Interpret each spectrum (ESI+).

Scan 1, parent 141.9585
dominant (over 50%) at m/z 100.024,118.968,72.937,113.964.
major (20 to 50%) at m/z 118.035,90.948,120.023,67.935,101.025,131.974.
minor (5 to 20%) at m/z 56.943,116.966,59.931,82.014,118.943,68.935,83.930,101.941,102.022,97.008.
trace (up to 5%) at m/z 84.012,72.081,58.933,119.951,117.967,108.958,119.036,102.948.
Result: Likely inorganic or metal-containing ion. (p = 0.80). Elutes at 0.2 min.

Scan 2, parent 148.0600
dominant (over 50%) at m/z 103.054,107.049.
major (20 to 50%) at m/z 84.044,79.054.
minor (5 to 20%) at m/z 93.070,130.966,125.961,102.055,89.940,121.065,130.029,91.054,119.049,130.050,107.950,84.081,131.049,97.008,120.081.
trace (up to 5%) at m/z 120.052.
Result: The ion is C5H10NO4+. Some main peaks are unassigned, so the spectrum may be mixed. Elutes at 0.5 min.

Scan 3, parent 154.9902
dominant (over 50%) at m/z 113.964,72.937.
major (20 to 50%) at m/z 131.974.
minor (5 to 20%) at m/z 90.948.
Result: Likely inorganic or metal-containing ion. (p = 0.80). Elutes at 0.6 min.

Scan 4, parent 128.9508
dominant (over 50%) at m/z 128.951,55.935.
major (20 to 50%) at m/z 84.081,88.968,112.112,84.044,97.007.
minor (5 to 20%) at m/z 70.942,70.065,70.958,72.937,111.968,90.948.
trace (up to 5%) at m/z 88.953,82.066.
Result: Likely inorganic or metal-containing ion. (p = 0.80). Elutes at 0.6 min.

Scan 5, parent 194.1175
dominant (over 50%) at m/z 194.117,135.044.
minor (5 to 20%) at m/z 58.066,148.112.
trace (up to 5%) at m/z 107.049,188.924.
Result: Tentatively (4-carboxyphenyl)methyl-trimethylazanium, C[N+](C)(C)Cc1ccc(C(=O)O)cc1 (C11H16NO2, [M]+). (p = 0.57). Elutes at 0.6 min.
Peak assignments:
- 58.066 C3H8N+
- 107.049 C7H7O+
- 135.044 C8H7O2+
- 148.112 C10H14N+
- 194.117 C11H16NO2+ (precursor)
Candidates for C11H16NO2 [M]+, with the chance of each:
- (4-carboxyphenyl)methyl-trimethylazanium, C[N+](C)(C)Cc1ccc(C(=O)O)cc1: 57%
- (3-carboxyphenyl)methyl-trimethylazanium, C[N+](C)(C)Cc1cccc(C(=O)O)c1: 6%
- other: 37%

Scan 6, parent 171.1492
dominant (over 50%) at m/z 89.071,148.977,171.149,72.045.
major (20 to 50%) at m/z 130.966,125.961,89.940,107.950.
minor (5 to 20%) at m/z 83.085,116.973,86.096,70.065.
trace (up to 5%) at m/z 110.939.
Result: Tentatively 3-Cyclohexyl-1,1-dimethylurea, CN(C)C(=O)NC1CCCCC1 (C9H18N2O, [M+H]+). Elutes at 0.6 min.

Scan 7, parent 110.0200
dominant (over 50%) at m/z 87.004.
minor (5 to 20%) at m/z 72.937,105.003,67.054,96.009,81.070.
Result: Probably not a sample metabolite as such: magnesium adduct ion, MgC2H4N3O+. This scan alone may not settle the call. (p = 0.90). Elutes at 0.8 min.

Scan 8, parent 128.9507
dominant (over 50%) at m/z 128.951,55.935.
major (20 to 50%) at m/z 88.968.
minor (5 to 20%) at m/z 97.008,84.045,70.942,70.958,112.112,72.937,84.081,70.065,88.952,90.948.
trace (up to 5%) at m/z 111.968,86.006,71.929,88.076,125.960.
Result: Likely inorganic or metal-containing ion. (p = 0.80). Elutes at 0.8 min.

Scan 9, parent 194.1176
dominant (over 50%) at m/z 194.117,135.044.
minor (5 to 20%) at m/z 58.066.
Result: Tentatively (4-carboxyphenyl)methyl-trimethylazanium, C[N+](C)(C)Cc1ccc(C(=O)O)cc1 (C11H16NO2, [M]+). (p = 0.58). Elutes at 0.8 min.
Peak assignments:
- 58.066 C3H8N+
- 135.044 C8H7O2+
- 194.117 C11H16NO2+ (precursor)
Candidates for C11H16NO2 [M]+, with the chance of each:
- (4-carboxyphenyl)methyl-trimethylazanium, C[N+](C)(C)Cc1ccc(C(=O)O)cc1: 58%
- (3-carboxyphenyl)methyl-trimethylazanium, C[N+](C)(C)Cc1cccc(C(=O)O)c1: 6%
- other: 36%

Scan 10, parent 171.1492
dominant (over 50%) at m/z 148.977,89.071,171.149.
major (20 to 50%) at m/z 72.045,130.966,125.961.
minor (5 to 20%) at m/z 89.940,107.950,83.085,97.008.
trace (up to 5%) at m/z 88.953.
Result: Ion formula probably C9H19N2O+. Some main peaks are unassigned, so the spectrum may be mixed. Elutes at 0.8 min.

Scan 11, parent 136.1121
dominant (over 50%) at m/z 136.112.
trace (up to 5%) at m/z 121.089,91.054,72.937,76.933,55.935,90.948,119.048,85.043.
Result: The ion is C9H14N+. Elutes at 0.9 min.

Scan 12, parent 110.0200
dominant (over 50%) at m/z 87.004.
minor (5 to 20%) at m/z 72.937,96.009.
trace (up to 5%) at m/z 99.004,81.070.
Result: Probably not a sample metabolite as such: magnesium adduct ion, MgC2H4N3O+. This scan alone may not settle the call. (p = 0.90). Elutes at 0.9 min.

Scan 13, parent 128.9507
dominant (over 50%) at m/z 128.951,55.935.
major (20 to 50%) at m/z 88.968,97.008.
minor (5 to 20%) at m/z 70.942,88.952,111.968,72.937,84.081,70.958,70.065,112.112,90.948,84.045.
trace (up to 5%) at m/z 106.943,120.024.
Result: Likely inorganic or metal-containing ion. (p = 0.80). Elutes at 0.9 min.

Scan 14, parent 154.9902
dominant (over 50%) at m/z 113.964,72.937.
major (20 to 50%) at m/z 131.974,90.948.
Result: Likely inorganic or metal-containing ion. (p = 0.80). Elutes at 1.0 min.

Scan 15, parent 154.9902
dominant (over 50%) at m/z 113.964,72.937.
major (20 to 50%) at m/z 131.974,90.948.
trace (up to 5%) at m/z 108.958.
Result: Likely inorganic or metal-containing ion. (p = 0.80). Elutes at 1.1 min.

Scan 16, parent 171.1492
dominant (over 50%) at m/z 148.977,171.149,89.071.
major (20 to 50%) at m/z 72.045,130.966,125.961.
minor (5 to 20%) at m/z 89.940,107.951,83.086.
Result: Ion formula probably C9H19N2O+. Some main peaks are unassigned, so the spectrum may be mixed. Elutes at 1.1 min.

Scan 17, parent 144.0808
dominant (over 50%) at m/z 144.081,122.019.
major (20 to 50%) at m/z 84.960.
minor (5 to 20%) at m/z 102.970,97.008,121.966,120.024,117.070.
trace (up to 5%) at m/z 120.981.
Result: Likely inorganic or metal-containing ion. This scan alone may not settle the call. (p = 0.78). Elutes at 1.2 min.

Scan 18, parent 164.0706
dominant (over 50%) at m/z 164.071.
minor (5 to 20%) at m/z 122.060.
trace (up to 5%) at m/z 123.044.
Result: Ion C9H10NO2+, likely [M+H]+ of C9H9NO2; structure open. This scan alone may not settle the call. (p = 0.85). Elutes at 1.2 min.
Peak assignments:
- 122.060 C7H8NO+
- 123.044 C7H7O2+
- 164.071 C9H10NO2+ (precursor)
Candidates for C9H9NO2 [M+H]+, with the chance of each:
- o-nitrosopropiophenone, CCC(=O)c1ccccc1N=O: 10%
- 2-methyl-5,7-dihydro-1,3-benzoxazin-6-one, CC1=NC=C2CC(=O)CC=C2O1: 7%
- 5,5a-dihydro-2H-1,5-benzoxazepin-6-one, O=C1C=CC=C2OCC=CNC12: 7%
- other: 76%

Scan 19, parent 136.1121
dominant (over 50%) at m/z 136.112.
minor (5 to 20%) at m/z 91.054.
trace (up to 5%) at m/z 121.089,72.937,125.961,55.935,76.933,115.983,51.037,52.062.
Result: The ion is C9H14N+. Elutes at 1.3 min.

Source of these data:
Organism or sample type: Rattus
Instrument: Q Exactive
Preparation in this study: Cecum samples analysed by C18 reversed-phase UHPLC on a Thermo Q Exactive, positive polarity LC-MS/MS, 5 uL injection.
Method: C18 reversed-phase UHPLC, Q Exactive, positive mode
Material: cecum
Study: SEED - Rat Cecum
Keywords: SEED, CMI, rat, cecum
